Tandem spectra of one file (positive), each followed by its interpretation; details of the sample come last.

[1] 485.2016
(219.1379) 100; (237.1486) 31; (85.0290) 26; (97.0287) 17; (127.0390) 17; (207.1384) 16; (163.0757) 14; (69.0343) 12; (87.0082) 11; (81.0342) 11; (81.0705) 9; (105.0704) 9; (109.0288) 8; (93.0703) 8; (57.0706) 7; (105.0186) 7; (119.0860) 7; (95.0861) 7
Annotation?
Likely formula C23H32O11 ([M+H]+, ion C23H33O11+). Estimated probability 0.84. Energy setting: 27.5.
Annotated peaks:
  237.1486 C14H21O3+
  219.1379 C14H19O2+
  207.1384 C13H19O2+
  163.0757 C10H11O2+
  127.0390 C6H7O3+
  119.0860 C9H11+
  109.0288 C6H5O2+
  105.0704 C8H9+
  105.0186 C3H5O4+
  97.0287 C5H5O2+
  95.0861 C7H11+
  93.0703 C7H9+
  87.0082 C3H3O3+
  85.0290 C4H5O2+
  81.0705 C6H9+
  81.0342 C5H5O+
  69.0343 C4H5O+
  57.0706 C4H9+

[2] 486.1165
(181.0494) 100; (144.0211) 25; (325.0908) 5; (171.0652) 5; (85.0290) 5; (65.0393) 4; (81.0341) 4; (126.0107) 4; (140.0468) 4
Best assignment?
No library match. Candidate ion formulas, none certain: C20H25NO11P+ (91% of fragment height). Energy setting: 27.5.

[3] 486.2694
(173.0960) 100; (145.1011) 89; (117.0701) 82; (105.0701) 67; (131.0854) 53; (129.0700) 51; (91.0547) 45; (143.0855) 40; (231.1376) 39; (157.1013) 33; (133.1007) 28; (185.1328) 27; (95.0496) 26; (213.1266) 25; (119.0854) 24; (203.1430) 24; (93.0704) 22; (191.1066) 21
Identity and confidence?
Tentative composition C24H40NO9+. Estimated probability 0.87. Energy setting: 27.5.
Annotated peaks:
  231.1376 C15H19O2+
  203.1430 C14H19O+
  191.1066 C12H15O2+
  185.1328 C14H17+
  173.0960 C12H13O+
  157.1013 C12H13+
  145.1011 C11H13+
  143.0855 C11H11+
  133.1007 C10H13+
  131.0854 C10H11+
  129.0700 C10H9+
  119.0854 C9H11+
  117.0701 C9H9+
  105.0701 C8H9+
  95.0496 C6H7O+
  93.0704 C7H9+
  91.0547 C7H7+

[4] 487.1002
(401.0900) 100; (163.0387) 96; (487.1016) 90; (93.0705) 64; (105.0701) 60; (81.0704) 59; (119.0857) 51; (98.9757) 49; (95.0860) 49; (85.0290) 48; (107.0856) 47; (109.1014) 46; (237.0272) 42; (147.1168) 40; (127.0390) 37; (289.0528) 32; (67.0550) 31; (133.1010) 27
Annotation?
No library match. Formula: undetermined. Small ions: 147.1168 C11H15+, 133.1010 C10H13+, 127.0390 C6H7O3+, 119.0857 C9H11+, 109.1014 C8H13+, 107.0856 C8H11+, 105.0701 C8H9+, 95.0860 C7H11+, 93.0705 C7H9+, 85.0290 C4H5O2+, 81.0704 C6H9+. Energy setting: 27.5.

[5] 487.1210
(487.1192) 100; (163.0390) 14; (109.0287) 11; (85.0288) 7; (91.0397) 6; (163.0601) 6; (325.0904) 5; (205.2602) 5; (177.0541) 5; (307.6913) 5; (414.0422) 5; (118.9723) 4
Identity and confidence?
Tentative composition C22H24NaO11+. Estimated probability 0.72. Energy setting: 27.5.
Annotated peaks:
  487.1192 precursor
  325.0904 C13H18NaO8+ (C9H6O3 lost)
  177.0541 C10H9O3+
  163.0601 C6H11O5+
  163.0390 C9H7O3+
  109.0287 C6H5O2+
  91.0397 C3H7O3+
  85.0288 C4H5O2+
Possible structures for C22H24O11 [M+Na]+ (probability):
  COc1cc(C=CC(=O)OCC2OC(Oc3cc(O)cc(O)c3)C(O)C(O)C2O)ccc1O (0.11)
  none of these (0.89)

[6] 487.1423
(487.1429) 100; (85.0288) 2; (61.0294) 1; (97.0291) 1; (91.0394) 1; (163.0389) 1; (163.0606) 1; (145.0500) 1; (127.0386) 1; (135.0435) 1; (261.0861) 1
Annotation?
Tentative composition C19H28NaO13+. Estimated probability 0.73. Energy setting: 27.5.
Annotated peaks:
  487.1429 precursor
  163.0606 C6H11O5+
  163.0389 C9H7O3+
  145.0500 C6H9O4+
  135.0435 C8H7O2+
  127.0386 C6H7O3+
  97.0291 C5H5O2+
  91.0394 C3H7O3+
  85.0288 C4H5O2+
  61.0294 C2H5O2+

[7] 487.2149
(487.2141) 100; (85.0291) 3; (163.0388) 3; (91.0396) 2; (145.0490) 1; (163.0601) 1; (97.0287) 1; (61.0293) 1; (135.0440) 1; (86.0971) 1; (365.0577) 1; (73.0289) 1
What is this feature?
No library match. Formula: undetermined. Small ions: 97.0287 C5H5O2+, 91.0396 C3H7O3+, 86.0971 C5H12N+, 73.0289 C3H5O2+. Commonly read as 86.0971 (leucine or isoleucine immonium), though other structures fit. Energy setting: 27.5.

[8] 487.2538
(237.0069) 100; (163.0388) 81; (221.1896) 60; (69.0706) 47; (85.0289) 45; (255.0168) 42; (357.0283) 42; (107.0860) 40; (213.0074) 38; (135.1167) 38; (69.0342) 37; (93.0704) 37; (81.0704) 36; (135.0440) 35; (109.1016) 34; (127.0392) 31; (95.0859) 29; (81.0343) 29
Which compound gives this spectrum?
Tentative composition C24H39O10+. Estimated probability 0.65. Energy setting: 27.5.
Annotated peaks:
  221.1896 C15H25O+
  163.0388 C9H7O3+
  135.1167 C10H15+
  135.0440 C8H7O2+
  127.0392 C6H7O3+
  109.1016 C8H13+
  107.0860 C8H11+
  95.0859 C7H11+
  93.0704 C7H9+
  85.0289 C4H5O2+
  81.0704 C6H9+
  81.0343 C5H5O+
  69.0706 C5H9+
  69.0342 C4H5O+

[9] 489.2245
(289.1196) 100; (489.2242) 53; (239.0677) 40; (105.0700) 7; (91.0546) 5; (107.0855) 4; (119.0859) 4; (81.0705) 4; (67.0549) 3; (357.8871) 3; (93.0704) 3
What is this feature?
Likely formula C28H34O6 ([M+Na]+, ion C28H34NaO6+). Estimated probability 0.83. Energy setting: 27.5.
Annotated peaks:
  489.2242 precursor
  289.1196 C18H18NaO2+
  239.0677 C13H12NaO3+
  119.0859 C9H11+
  107.0855 C8H11+
  105.0700 C8H9+
  91.0546 C7H7+

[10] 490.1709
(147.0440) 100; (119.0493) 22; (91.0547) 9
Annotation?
Likely formula C24H24O10 ([M+NH4]+, ion C24H28NO10+). Estimated probability 0.75. Energy setting: 27.5.
Annotated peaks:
  147.0440 C9H7O2+
  119.0493 C8H7O+
  91.0547 C7H7+
Possible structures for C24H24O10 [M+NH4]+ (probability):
  O=C(C=Cc1ccc(O)cc1)OC1OC(CO)C(OC(=O)C=Cc2ccc(O)cc2)C(O)C1O (0.07)
  O=C(C=Cc1ccc(O)cc1)OCC1OC(OC(=O)C=Cc2ccc(O)cc2)C(O)C(O)C1O (0.04)
  CC1(O)C=CC(C=CC(=O)OC(CC(=O)O)C(OC(=O)C=Cc2ccc(O)cc2)C(=O)O)=CC1 (0.03)
  none of these (0.86)

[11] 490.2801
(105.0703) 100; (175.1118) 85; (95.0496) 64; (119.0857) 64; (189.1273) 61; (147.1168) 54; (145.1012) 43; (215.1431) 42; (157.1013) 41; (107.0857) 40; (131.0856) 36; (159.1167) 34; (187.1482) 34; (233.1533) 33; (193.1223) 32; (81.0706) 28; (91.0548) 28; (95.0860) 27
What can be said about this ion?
Likely formula C27H36O7 ([M+NH4]+, ion C27H40NO7+). Estimated probability 0.84. Energy setting: 27.5.
Annotated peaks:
  233.1533 C15H21O2+
  215.1431 C15H19O+
  193.1223 C12H17O2+
  189.1273 C13H17O+
  187.1482 C14H19+
  175.1118 C12H15O+
  159.1167 C12H15+
  157.1013 C12H13+
  147.1168 C11H15+
  145.1012 C11H13+
  131.0856 C10H11+
  119.0857 C9H11+
  107.0857 C8H11+
  105.0703 C8H9+
  95.0860 C7H11+
  95.0496 C6H7O+
  91.0548 C7H7+
  81.0706 C6H9+

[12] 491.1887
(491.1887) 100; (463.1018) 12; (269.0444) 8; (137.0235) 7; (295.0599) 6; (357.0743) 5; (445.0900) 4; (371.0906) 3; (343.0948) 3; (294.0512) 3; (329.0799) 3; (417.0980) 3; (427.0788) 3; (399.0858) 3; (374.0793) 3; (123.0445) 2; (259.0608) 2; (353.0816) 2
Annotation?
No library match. Formula: undetermined. Small ions: 123.0445 C7H7O2+. Energy setting: 27.5.

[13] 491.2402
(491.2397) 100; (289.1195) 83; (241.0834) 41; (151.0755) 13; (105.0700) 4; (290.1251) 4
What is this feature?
Likely formula C28H36O6 ([M+Na]+, ion C28H36NaO6+). Estimated probability 0.72. Energy setting: 27.5.
Annotated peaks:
  491.2397 precursor
  289.1195 C18H18NaO2+
  241.0834 C13H14NaO3+
  151.0755 C9H11O2+
  105.0700 C8H9+

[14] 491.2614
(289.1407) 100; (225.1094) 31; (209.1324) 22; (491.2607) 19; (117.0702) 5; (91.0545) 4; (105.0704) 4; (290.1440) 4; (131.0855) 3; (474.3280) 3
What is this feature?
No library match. Candidate ion formulas, none certain: C25H40NaO8+ (87% of fragment height). Small ions: 117.0702 C9H9+. Energy setting: 27.5.

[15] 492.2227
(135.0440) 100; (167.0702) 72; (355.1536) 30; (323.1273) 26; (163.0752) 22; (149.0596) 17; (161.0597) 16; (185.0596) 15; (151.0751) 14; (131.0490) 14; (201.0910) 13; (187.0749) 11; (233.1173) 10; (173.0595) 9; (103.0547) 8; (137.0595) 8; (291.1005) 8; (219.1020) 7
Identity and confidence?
[M+NH4]+ of C25H30O9; best candidate, uncertain: COc1cc(CC(COC(C)=O)C(COC(C)=O)Cc2ccc3c(c2)OCO3)cc(OC)c1O. Estimated probability 0.60. Energy setting: 27.5.
Annotated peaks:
  355.1536 C21H23O5+ (C4H11NO4 lost)
  233.1173 C14H17O3+
  219.1020 C13H15O3+
  201.0910 C13H13O2+
  187.0749 C12H11O2+
  185.0596 C12H9O2+
  173.0595 C11H9O2+
  167.0702 C9H11O3+
  163.0752 C10H11O2+
  161.0597 C10H9O2+
  151.0751 C9H11O2+
  149.0596 C9H9O2+
  137.0595 C8H9O2+
  135.0440 C8H7O2+
  131.0490 C9H7O+
  103.0547 C8H7+
Possible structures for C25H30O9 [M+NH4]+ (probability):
  COc1cc(CC(COC(C)=O)C(COC(C)=O)Cc2ccc3c(c2)OCO3)cc(OC)c1O (0.60)
  none of these (0.40)

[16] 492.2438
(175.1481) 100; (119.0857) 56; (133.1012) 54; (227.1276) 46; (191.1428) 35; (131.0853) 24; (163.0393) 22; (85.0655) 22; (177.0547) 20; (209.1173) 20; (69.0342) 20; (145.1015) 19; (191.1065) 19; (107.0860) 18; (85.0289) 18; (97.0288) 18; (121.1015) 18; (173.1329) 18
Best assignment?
Tentative composition C22H38NO11+. Estimated probability 0.80. Energy setting: 27.5.
Annotated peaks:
  227.1276 C12H19O4+
  209.1173 C12H17O3+
  191.1428 C13H19O+
  191.1065 C12H15O2+
  177.0547 C10H9O3+
  175.1481 C13H19+
  173.1329 C13H17+
  163.0393 C9H7O3+
  145.1015 C11H13+
  133.1012 C10H13+
  131.0853 C10H11+
  121.1015 C9H13+
  119.0857 C9H11+
  107.0860 C8H11+
  97.0288 C5H5O2+
  85.0655 C5H9O+
  85.0289 C4H5O2+
  69.0342 C4H5O+

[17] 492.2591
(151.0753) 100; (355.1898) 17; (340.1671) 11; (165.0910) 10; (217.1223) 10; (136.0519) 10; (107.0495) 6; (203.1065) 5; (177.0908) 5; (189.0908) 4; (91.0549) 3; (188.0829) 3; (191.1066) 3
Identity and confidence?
[M+NH4]+ of C26H34O8; best candidate, uncertain: COc1ccc(CC(COC(C)=O)C(COC(C)=O)Cc2ccc(OC)c(OC)c2)cc1OC. Estimated probability 0.60. Energy setting: 27.5.
Annotated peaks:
  355.1898 C22H27O4+ (C4H11NO4 lost)
  340.1671 C21H24O4+•
  217.1223 C14H17O2+
  203.1065 C13H15O2+
  177.0908 C11H13O2+
  165.0910 C10H13O2+
  151.0753 C9H11O2+
  107.0495 C7H7O+
Possible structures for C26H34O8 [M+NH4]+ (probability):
  COc1ccc(CC(COC(C)=O)C(COC(C)=O)Cc2ccc(OC)c(OC)c2)cc1OC (0.60)
  none of these (0.40)

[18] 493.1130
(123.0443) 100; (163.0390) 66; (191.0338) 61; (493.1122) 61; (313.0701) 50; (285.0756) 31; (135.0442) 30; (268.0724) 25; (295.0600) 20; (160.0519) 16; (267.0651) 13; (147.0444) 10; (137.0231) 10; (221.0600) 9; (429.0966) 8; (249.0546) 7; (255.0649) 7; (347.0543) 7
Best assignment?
Likely formula C26H20O10 ([M+H]+, ion C26H21O10+). Estimated probability 0.82. Energy setting: 27.5.
Annotated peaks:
  493.1122 precursor
  429.0966 C25H17O7+ (CH2O2 + H2O lost)
  313.0701 C17H13O6+ (C9H8O4 lost)
  295.0600 C17H11O5+ (C9H10O5 lost)
  285.0756 C16H13O5+
  268.0724 C16H12O4+•
  267.0651 C16H11O4+
  255.0649 C15H11O4+
  249.0546 C16H9O3+
  221.0600 C15H9O2+
  191.0338 C10H7O4+
  163.0390 C9H7O3+
  160.0519 C10H8O2+•
  147.0444 C9H7O2+
  137.0231 C7H5O3+
  135.0442 C8H7O2+
  123.0443 C7H7O2+
Possible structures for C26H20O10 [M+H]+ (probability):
  O=C(O)C=Cc1ccc2c(c1)OC(c1ccc(O)c(O)c1)C(c1cc(O)c(O)cc1C=CC(=O)O)O2 (0.10)
  O=C(O)C=Cc1ccc2c(c1)OC(c1cc(O)c(O)cc1C=CC(=O)O)C(c1ccc(O)c(O)c1)O2 (0.08)
  none of these (0.82)

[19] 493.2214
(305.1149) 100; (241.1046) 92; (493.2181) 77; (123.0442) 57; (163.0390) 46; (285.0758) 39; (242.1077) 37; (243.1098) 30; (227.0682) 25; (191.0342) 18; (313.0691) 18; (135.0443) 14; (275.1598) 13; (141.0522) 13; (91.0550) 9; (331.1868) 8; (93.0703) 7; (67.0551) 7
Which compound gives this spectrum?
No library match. Formula: undetermined. Small ions: 123.0442 C7H7O2+, 93.0703 C7H9+. Energy setting: 27.5.

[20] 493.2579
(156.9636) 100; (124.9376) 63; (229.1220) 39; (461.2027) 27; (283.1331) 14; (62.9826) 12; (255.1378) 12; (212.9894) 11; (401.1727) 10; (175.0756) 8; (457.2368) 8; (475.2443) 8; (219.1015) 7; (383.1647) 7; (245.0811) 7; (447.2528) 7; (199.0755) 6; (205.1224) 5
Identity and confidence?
Tentative composition C30H37O6+. Energy setting: 27.5.

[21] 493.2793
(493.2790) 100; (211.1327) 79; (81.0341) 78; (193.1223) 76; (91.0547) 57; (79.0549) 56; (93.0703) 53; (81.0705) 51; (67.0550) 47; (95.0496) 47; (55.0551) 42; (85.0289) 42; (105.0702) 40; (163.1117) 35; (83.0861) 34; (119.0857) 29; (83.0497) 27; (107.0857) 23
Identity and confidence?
Tentative composition C27H41O8+. Estimated probability 0.81. Energy setting: 27.5.
Annotated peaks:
  493.2790 precursor
  211.1327 C12H19O3+
  193.1223 C12H17O2+
  163.1117 C11H15O+
  119.0857 C9H11+
  107.0857 C8H11+
  105.0702 C8H9+
  95.0496 C6H7O+
  93.0703 C7H9+
  91.0547 C7H7+
  85.0289 C4H5O2+
  83.0861 C6H11+
  83.0497 C5H7O+
  81.0705 C6H9+
  81.0341 C5H5O+
  79.0549 C6H7+
  67.0550 C5H7+
  55.0551 C4H7+

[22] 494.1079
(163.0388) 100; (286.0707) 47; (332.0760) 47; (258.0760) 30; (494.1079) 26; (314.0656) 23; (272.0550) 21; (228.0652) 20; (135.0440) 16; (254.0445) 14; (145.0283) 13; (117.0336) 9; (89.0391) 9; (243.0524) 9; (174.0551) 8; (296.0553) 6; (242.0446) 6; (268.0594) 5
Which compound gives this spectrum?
Likely formula C25H19NO10 ([M+H]+, ion C25H20NO10+). Estimated probability 0.72. Energy setting: 27.5.
Annotated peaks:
  494.1079 precursor
  332.0760 C16H14NO7+ (C9H6O3 lost)
  314.0656 C16H12NO6+ (C9H8O4 lost)
  296.0553 C16H10NO5+ (C9H10O5 lost)
  286.0707 C15H12NO5+
  272.0550 C14H10NO5+
  258.0760 C14H12NO4+
  254.0445 C14H8NO4+
  242.0446 C13H8NO4+
  228.0652 C13H10NO3+
  174.0551 C10H8NO2+
  163.0388 C9H7O3+
  145.0283 C9H5O2+
  135.0440 C8H7O2+
  117.0336 C8H5O+
  89.0391 C7H5+

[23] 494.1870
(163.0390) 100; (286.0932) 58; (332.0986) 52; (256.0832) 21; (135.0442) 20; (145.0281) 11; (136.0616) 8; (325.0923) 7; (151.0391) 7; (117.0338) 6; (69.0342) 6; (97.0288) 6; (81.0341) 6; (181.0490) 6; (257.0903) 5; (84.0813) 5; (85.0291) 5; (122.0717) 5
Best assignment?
Tentative composition C20H32NO13+. Estimated probability 0.89. Energy setting: 27.5.
Annotated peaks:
  332.0986 C13H18NO9+ (C7H14O4 lost)
  286.0932 C12H16NO7+
  181.0490 C9H9O4+
  163.0390 C9H7O3+
  151.0391 C8H7O3+
  145.0281 C9H5O2+
  135.0442 C8H7O2+
  117.0338 C8H5O+
  97.0288 C5H5O2+
  85.0291 C4H5O2+
  81.0341 C5H5O+
  69.0342 C4H5O+

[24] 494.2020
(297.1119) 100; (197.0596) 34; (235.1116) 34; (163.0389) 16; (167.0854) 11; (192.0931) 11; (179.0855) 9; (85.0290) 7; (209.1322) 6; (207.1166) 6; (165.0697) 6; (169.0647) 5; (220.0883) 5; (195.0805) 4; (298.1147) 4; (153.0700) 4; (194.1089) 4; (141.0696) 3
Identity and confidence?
Likely formula C24H28O10 ([M+NH4]+, ion C24H32NO10+). Estimated probability 0.78. Energy setting: 27.5.
Annotated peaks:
  297.1119 C18H17O4+ (C6H15NO6 lost)
  235.1116 C17H15O+
  209.1322 C16H17+
  207.1166 C16H15+
  197.0596 C13H9O2+
  195.0805 C14H11O+
  192.0931 C15H12+•
  179.0855 C14H11+
  169.0647 C12H9O+
  167.0854 C13H11+
  165.0697 C13H9+
  163.0389 C9H7O3+
  85.0290 C4H5O2+

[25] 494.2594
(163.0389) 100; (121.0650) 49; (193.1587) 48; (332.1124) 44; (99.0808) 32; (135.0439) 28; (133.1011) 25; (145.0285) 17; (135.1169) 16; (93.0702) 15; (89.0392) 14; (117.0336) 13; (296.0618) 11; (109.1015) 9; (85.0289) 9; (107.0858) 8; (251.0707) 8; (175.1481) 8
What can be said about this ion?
Tentative composition C22H40NO11+. Estimated probability 0.81. Energy setting: 27.5.
Annotated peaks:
  296.0618 C9H14NO10+ (C13H26O lost)
  251.0707 C16H11O3+
  193.1587 C13H21O+
  175.1481 C13H19+
  163.0389 C9H7O3+
  145.0285 C9H5O2+
  135.1169 C10H15+
  135.0439 C8H7O2+
  133.1011 C10H13+
  121.0650 C8H9O+
  117.0336 C8H5O+
  109.1015 C8H13+
  107.0858 C8H11+
  99.0808 C6H11O+
  93.0702 C7H9+
  89.0392 C7H5+
  85.0289 C4H5O2+
